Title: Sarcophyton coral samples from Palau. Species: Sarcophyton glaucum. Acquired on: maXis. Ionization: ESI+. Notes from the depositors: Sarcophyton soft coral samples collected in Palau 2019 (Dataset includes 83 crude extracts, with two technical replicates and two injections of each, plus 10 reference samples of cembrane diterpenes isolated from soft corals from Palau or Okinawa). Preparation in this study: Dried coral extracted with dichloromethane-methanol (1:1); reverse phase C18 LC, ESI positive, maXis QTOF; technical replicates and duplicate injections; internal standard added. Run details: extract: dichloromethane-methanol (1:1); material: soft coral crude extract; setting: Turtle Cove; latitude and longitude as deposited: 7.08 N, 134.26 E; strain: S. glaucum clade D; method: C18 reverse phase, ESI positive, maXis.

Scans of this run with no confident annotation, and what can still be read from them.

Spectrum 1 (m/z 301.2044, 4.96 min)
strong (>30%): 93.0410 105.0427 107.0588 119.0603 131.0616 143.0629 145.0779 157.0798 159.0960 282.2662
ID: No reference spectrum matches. No formula scored well.

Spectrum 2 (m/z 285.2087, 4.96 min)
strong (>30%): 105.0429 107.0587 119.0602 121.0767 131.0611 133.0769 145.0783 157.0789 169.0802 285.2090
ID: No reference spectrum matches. No formula scored well. By mass alone: 119.0602 C7H7N2+.

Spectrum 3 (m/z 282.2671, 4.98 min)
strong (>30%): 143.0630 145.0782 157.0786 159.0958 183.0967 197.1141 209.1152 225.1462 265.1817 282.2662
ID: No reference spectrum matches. No formula scored well.

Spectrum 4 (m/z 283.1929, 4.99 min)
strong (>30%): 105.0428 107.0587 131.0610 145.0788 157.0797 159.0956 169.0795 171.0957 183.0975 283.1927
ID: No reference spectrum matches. No formula scored well.

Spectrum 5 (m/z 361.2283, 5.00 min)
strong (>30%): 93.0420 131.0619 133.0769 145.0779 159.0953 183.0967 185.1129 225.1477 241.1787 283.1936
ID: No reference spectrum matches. No formula scored well.

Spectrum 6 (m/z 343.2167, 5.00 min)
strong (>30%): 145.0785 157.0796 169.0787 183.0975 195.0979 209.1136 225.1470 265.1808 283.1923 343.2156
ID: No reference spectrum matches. No formula scored well.

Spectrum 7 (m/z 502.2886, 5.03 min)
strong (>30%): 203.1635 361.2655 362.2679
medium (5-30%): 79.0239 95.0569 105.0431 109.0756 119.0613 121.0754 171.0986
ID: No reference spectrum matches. No formula scored well. By mass alone: 109.0756 C6H9N2+.

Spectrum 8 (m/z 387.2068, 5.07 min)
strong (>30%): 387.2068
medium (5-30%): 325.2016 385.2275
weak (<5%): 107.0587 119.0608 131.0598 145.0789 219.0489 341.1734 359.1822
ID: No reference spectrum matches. No formula scored well. By mass alone: 131.0598 C8H7N2+, 119.0608 C7H7N2+.
